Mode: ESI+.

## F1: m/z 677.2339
677.2336 (999) C32H43ClNaO12+ precursor | 641.2570 (50) C32H42NaO12+ (loss of HCl) | 617.2126 (360) C30H39ClNaO10+ (loss of C2H4O2) |
595.2331 (20) | 581.2361 (169) | 559.2631 (13) |
525.2111 (17) | 517.1608 (106) | 481.1826 (33) |
465.1895 (28) | 463.1487 (78) C22H29ClNaO7+ | 437.1539 (16) |
425.1566 (41) | 403.1289 (30) C20H25ClNaO5+ | 365.1363 (44) |
325.1049 (34) | 279.0784 (14) | 265.0835 (27) |
243.1015 (35) C15H15O3+ | 225.0911 (39) C15H13O2+ | 197.0966 (26) |
185.0961 (14) | 169.1013 (20) | 83.0498 (652) C5H7O+ |
55.0551 (148) C4H7+
Assignment: C32H43ClNaO12+; most likely C32H43ClO12 as [M+Na]+. No structure assigned. RT 7.8 min.

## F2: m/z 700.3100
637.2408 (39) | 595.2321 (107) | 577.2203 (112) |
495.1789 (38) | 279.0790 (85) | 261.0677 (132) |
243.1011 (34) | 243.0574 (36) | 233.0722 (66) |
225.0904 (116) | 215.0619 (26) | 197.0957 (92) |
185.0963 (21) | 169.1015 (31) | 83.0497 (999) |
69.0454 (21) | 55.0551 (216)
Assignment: Small ions: 83.0497 C5H7O+, 55.0551 C4H7+. No formula scored well. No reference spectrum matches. RT 7.8 min.

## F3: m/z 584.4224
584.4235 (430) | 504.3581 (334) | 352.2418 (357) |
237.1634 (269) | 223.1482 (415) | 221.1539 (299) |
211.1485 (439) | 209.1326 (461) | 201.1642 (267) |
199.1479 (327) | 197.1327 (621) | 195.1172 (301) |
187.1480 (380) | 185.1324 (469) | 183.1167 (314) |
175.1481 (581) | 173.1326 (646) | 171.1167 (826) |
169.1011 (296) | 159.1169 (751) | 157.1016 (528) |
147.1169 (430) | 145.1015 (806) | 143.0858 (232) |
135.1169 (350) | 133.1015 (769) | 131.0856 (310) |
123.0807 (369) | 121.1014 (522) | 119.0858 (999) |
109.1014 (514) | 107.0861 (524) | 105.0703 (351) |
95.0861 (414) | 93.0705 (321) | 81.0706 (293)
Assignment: Small ions: 173.1326 C13H17+, 171.1167 C13H15+, 169.1011 C13H13+, 159.1169 C12H15+, 157.1016 C12H13+, 147.1169 C11H15+, 145.1015 C11H13+, 143.0858 C11H11+, 135.1169 C10H15+, 133.1015 C10H13+, 131.0856 C10H11+, 123.0807 C8H11O+, 121.1014 C9H13+, 119.0858 C9H11+, 109.1014 C8H13+, 107.0861 C8H11+, 105.0703 C8H9+, 95.0861 C7H11+, 93.0705 C7H9+, 81.0706 C6H9+. Candidate ion formulas, none certain: C36H59NO3P+ (100% of fragment height). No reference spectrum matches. RT 7.8 min.

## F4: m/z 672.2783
637.2431 (47) C32H42ClO11+ (loss of H2O + NH3) | 595.2297 (49) C30H40ClO10+ (loss of C2H7NO2) | 577.2205 (168) C30H38ClO9+ (loss of C2H9NO3) |
495.1785 (31) | 279.0779 (58) C15H16ClO3+ | 261.0676 (135) C15H14ClO2+ |
243.1014 (34) | 243.0573 (47) C15H12ClO+ | 233.0726 (65) C14H14ClO+ |
225.0909 (110) C15H13O2+ | 215.0625 (21) | 197.0964 (94) C14H13O+ |
179.0857 (24) | 169.1013 (25) | 83.0498 (999) C5H7O+ |
55.0551 (254) C4H7+
Assignment: C32H47ClNO12+; most likely C32H43ClO12 as [M+NH4]+. No structure assigned. Another ion of the same compound would help confirm this. RT 7.8 min.

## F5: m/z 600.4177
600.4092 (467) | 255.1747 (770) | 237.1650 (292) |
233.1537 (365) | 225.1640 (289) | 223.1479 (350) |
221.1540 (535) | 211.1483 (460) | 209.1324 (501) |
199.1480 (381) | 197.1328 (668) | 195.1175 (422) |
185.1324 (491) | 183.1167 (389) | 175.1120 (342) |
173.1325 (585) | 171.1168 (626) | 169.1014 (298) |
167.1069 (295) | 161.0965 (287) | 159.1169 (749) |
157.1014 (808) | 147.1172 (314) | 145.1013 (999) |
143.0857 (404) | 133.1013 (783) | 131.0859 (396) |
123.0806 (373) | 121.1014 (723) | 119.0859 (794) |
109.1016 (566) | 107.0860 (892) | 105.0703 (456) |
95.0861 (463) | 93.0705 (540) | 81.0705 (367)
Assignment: Small ions: 173.1325 C13H17+, 171.1168 C13H15+, 169.1014 C13H13+, 159.1169 C12H15+, 157.1014 C12H13+, 147.1172 C11H15+, 145.1013 C11H13+, 143.0857 C11H11+, 133.1013 C10H13+, 131.0859 C10H11+, 123.0806 C8H11O+, 121.1014 C9H13+, 119.0859 C9H11+, 109.1016 C8H13+, 107.0860 C8H11+, 105.0703 C8H9+, 95.0861 C7H11+, 93.0705 C7H9+, 81.0705 C6H9+. Candidate ion formulas, none certain: C36H59NO4P+ (100% of fragment height). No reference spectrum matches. RT 7.8 min.

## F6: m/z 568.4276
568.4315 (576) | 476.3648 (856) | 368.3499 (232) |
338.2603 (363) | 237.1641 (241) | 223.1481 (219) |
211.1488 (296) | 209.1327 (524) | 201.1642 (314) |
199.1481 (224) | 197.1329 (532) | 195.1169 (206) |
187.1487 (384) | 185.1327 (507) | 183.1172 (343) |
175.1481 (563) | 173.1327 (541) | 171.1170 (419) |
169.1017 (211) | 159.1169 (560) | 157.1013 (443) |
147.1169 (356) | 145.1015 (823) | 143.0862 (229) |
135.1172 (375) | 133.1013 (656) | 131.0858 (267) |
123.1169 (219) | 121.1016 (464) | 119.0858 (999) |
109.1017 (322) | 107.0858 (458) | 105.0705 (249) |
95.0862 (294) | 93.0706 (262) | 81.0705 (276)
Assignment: Small ions: 173.1327 C13H17+, 171.1170 C13H15+, 169.1017 C13H13+, 159.1169 C12H15+, 157.1013 C12H13+, 147.1169 C11H15+, 145.1015 C11H13+, 143.0862 C11H11+, 135.1172 C10H15+, 133.1013 C10H13+, 131.0858 C10H11+, 123.1169 C9H15+, 121.1016 C9H13+, 119.0858 C9H11+, 109.1017 C8H13+, 107.0858 C8H11+, 105.0705 C8H9+, 95.0862 C7H11+, 93.0706 C7H9+, 81.0705 C6H9+. Candidate ion formulas, none certain: C36H59NO2P+ (100% of fragment height). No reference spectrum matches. RT 7.8 min.

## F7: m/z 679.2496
679.2498 (999) C32H45ClNaO12+ precursor | 643.2719 (29) | 619.2289 (305) C30H41ClNaO10+ (loss of C2H4O2) |
583.2515 (137) | 527.2282 (24) | 519.1761 (166) |
483.2006 (35) | 467.2016 (41) C19H37ClNaO9+ | 465.1656 (30) |
427.1737 (39) | 367.1523 (54) | 327.1203 (22) |
267.0987 (40) | 245.1176 (28) | 227.1078 (40) C15H15O2+ |
199.1119 (37) | 83.0498 (940) C5H7O+ | 55.0551 (265) C4H7+
Assignment: C32H45ClNaO12+; most likely C32H45ClO12 as [M+Na]+. No structure assigned. RT 7.9 min.

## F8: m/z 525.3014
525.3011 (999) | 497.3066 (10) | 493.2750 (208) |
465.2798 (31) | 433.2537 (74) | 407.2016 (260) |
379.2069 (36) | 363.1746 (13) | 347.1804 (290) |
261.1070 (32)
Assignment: Neutral losses: CH4O to 493.2750, C2H4O2 to 465.2798. Candidate ion formulas, none certain: C23H45N2O11+ (96% of fragment height); C35H41O4+ (93% of fragment height). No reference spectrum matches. RT 7.9 min.

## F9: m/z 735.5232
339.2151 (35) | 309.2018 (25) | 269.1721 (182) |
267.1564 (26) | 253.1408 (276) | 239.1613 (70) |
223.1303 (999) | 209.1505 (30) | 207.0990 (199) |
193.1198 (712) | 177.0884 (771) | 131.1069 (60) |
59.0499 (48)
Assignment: Small ions: 131.1069 C7H15O2+. Candidate ion formulas, none certain: C37H76NaO12+ (94% of fragment height). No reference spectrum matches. RT 8.0 min.

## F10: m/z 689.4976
689.4973 (999) C39H70NaO8+ precursor | 680.9191 (14) | 612.6912 (16) |
411.1426 (13) | 407.2410 (201) C21H36NaO6+ | 351.2145 (240) C18H32NaO5+ |
339.2889 (20) | 271.2390 (11) | 242.1998 (12) |
241.1950 (12) C18H25+ | 142.9093 (10) | 106.0845 (10) |
94.8967 (10) | 82.9351 (17) | 69.0456 (16) |
61.9932 (11) | 55.9491 (8)
Assignment: Ion formula probably C39H70NaO8+. This scan alone may not settle the call. RT 8.0 min.

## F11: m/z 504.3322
440.1541 (177) | 435.1500 (159) | 432.3454 (96) C27H46NO3+ (loss of C2O3) |
417.1384 (226) | 399.1320 (85) | 392.3530 (107) |
368.8799 (56) | 347.1774 (137) | 323.1626 (68) |
309.2079 (90) C18H29O4+ | 211.0268 (50) | 191.1067 (999) C12H15O2+ |
173.0964 (95) C12H13O+ | 135.0807 (140) C9H11O+ | 133.0858 (69) |
89.0603 (46) | 66.9689 (48)
Assignment: Ion formula probably C29H46NO6+. RT 8.1 min.
Possible structures for C29H42O6 [M+NH4]+ (probability): Camphoratin C, C=C(CCC(C)C1CCC2C3=C(C(=O)CC21C)C1(C)CCC(O)C(C)(O)C1CC3=O)C(C)C(=O)O 0.13; C=C(CCC(C)C1CCC2C3=C(C(=O)CC21C)C1(C)CCC(=O)C(C)(O)C1CC3O)C(C)C(=O)O 0.05; not listed 0.82

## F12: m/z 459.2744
444.2459 (27) | 323.1644 (63) | 309.2062 (57) C18H29O4+ from *C(C)(C)c1ccc(OCC(O)COCCOCCCC)cc1 |
235.1331 (24) | 191.1068 (999) C12H15O2+ from *C(C)(C)c1ccc(OCC2CO2)cc1 | 173.0963 (134) C12H13O+ |
135.0806 (162) C9H11O+
Assignment: [M+H]+ of C27H38O6, probably CCCCOCCOCC(O)COc1ccc(C(C)(C)c2ccc(OCC3CO3)cc2)cc1. RT 8.1 min.
Possible structures for C27H38O6 [M+H]+ (probability): CCCCOCCOCC(O)COc1ccc(C(C)(C)c2ccc(OCC3CO3)cc2)cc1 0.70; not listed 0.30

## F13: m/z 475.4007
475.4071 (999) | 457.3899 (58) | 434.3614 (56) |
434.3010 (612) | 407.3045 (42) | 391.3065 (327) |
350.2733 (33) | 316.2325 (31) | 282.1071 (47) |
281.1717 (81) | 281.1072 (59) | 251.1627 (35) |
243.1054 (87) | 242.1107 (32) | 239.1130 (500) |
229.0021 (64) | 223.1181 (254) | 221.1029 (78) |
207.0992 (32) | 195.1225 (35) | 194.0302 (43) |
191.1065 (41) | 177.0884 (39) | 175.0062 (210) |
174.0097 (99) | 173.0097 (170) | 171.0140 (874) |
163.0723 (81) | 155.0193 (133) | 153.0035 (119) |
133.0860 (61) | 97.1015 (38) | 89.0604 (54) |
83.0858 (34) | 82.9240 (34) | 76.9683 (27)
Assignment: Small ions: 133.0860 C6H13O3+, 89.0604 C4H9O2+. No formula scored well. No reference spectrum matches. RT 8.1 min.

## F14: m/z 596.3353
361.1773 (54) C17H30O6P+ | 305.1536 (30) | 211.1099 (116) C8H20O4P+ |
191.1068 (999) C12H15O2+ | 173.0965 (81) C12H13O+ | 161.0963 (29) |
155.0469 (223) C4H12O4P+ | 135.0804 (64) C9H11O+ | 98.9847 (631) H4O4P+
Assignment: C31H51NO8P+; most likely C31H47O8P as [M+NH4]+. No structure assigned. RT 8.1 min.

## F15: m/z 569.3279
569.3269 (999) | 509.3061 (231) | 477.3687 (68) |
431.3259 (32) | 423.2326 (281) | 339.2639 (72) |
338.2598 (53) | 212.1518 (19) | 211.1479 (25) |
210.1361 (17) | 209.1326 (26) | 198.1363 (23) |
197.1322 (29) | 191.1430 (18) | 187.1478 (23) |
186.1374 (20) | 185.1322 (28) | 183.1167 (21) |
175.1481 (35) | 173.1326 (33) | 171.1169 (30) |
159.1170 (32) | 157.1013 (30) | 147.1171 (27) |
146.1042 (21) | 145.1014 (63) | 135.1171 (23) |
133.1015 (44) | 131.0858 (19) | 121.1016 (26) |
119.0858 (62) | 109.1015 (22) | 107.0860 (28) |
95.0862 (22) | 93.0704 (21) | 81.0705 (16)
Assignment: Neutral losses: C2H4O2 to 509.3061. Small ions: 173.1326 C13H17+, 171.1169 C13H15+, 159.1170 C12H15+, 157.1013 C12H13+, 147.1171 C11H15+, 145.1014 C11H13+, 135.1171 C10H15+, 133.1015 C10H13+, 131.0858 C10H11+, 121.1016 C9H13+, 119.0858 C9H11+, 109.1015 C8H13+, 107.0860 C8H11+, 95.0862 C7H11+, 93.0704 C7H9+, 81.0705 C6H9+. Candidate ion formulas, none certain: C25H49N2O12+ (94% of fragment height). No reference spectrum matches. RT 8.2 min.

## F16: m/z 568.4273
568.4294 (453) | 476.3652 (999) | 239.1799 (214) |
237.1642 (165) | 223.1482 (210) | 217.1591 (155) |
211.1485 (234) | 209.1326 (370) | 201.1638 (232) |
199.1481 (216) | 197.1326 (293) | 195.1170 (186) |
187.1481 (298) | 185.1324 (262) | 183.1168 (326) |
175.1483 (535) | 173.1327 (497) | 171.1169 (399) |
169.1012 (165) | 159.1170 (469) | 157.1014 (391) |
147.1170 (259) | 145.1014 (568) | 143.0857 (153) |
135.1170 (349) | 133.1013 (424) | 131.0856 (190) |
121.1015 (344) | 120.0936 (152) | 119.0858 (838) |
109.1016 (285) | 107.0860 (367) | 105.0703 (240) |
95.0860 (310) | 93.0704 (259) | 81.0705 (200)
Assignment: Small ions: 173.1327 C13H17+, 171.1169 C13H15+, 169.1012 C13H13+, 159.1170 C12H15+, 157.1014 C12H13+, 147.1170 C11H15+, 145.1014 C11H13+, 143.0857 C11H11+, 135.1170 C10H15+, 133.1013 C10H13+, 131.0856 C10H11+, 121.1015 C9H13+, 119.0858 C9H11+, 109.1016 C8H13+, 107.0860 C8H11+, 105.0703 C8H9+, 95.0860 C7H11+, 93.0704 C7H9+, 81.0705 C6H9+. Candidate ion formulas, none certain: C36H59NO2P+ (100% of fragment height). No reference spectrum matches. RT 8.3 min.

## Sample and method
Organism or sample type: Arnoglossum plantagineum
Acquired on: Orbitrap Fusion
Study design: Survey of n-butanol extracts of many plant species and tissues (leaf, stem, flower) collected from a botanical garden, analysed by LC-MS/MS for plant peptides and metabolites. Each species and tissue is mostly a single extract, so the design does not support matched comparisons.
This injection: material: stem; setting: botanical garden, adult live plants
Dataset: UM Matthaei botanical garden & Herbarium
Keywords: Plant peptides
